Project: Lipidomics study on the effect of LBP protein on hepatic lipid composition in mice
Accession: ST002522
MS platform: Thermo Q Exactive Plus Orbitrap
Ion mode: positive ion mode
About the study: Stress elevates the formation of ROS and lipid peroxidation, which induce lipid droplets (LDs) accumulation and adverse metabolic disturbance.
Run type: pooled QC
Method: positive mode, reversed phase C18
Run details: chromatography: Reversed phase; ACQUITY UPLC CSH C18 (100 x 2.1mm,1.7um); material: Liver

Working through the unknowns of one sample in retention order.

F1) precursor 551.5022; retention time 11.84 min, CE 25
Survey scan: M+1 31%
m/z 551.502 (100) <C35H67O4+ precursor>; 95.086 (19) <C7H11+>; 85.102 (14) <C6H13+>; 239.236 (14); 109.101 (12) <C8H13+>; 81.070 (12) <C6H9+>; 83.086 (11) <C6H11+>; 123.117 (7) <C9H15+>; 97.101 (7) <C7H13+>; 495.265 (7); 137.132 (4) <C10H17+>; 439.202 (3); 111.117 (2) <C8H15+>; 151.148 (2) <C11H19+>; 221.226 (2) <C16H29+>; 125.133 (2) <C9H17+>; 301.235 (1); 137.869 (1)
Call: Ion formula C35H67O4+; adduct and structure open. Likely class: Glycerolipids.

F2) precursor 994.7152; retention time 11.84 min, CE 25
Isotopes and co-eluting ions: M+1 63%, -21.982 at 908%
m/z 994.714 (100) <C54H101NNaO13+ precursor>; 426.317 (1) <C31H40N+>; 492.475 (1) <C30H63NNaO2+>; 710.575 (1); 832.661 (1); 711.077 (1); 506.493 (1)
Call: A weak lead: Hex2Cer 42:2;O2, C54H101NO13, [M+Na]+.

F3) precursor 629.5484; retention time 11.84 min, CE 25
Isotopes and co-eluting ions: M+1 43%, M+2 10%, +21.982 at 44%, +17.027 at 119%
m/z 629.548 (100) <C41H73O4+ precursor>; 287.236 (64); 313.252 (46); 269.226 (37); 203.179 (31); 387.289 (21) <C25H39O3+>; 95.086 (18) <C7H11+>; 97.101 (16) <C7H13+>; 189.163 (16) <C14H21+>; 121.101 (15) <C9H13+>; 81.070 (15) <C6H9+>; 119.085 (14) <C9H11+>; 85.102 (14) <C6H13+>; 133.101 (14) <C10H13+>; 201.164 (14) <C15H21+>; 83.086 (13) <C6H11+>; 295.241 (13) <C22H31+>; 215.179 (13) <C16H23+>
Call: Ion formula C41H73O4+; adduct and structure open. Likely class: Glycerolipids. A better scan would help confirm this.

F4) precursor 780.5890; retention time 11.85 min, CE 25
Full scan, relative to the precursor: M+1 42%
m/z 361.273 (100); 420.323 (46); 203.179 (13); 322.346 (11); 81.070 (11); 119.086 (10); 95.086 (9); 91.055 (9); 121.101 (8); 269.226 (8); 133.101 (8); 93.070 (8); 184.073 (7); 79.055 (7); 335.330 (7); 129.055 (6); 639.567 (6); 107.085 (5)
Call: Ion formula C45H83NO7P+; adduct and structure open.

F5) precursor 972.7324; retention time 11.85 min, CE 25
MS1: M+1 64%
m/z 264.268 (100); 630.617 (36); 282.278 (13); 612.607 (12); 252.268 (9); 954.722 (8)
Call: Ion formula C54H102NO13+; adduct and structure open.

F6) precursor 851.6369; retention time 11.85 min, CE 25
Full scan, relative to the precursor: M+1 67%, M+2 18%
m/z 792.565 (100) <C44H84KNO6P+ (loss of C3H9N)>; 162.955 (57) <C2H5KO4P+>; 851.639 (50) <C47H93KN2O6P+ precursor>; 86.097 (26) <C5H12N+>; 668.574 (17); 184.073 (16)
Call: Likely the lipid SM 42:2;O2 (C47H93N2O6P, [M+K]+). This ion alone may not settle the call.

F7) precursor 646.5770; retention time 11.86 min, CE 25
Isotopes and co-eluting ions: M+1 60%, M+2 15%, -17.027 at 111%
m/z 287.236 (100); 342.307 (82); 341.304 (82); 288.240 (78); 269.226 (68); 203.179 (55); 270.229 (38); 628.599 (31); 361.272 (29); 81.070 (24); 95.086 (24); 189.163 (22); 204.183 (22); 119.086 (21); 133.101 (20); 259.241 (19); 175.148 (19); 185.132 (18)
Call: Tentative composition C41H76NO4+.

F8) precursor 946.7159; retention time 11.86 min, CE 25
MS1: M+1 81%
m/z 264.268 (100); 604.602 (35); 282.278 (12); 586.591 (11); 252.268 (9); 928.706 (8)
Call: Ion formula C52H100NO13+; adduct and structure open.
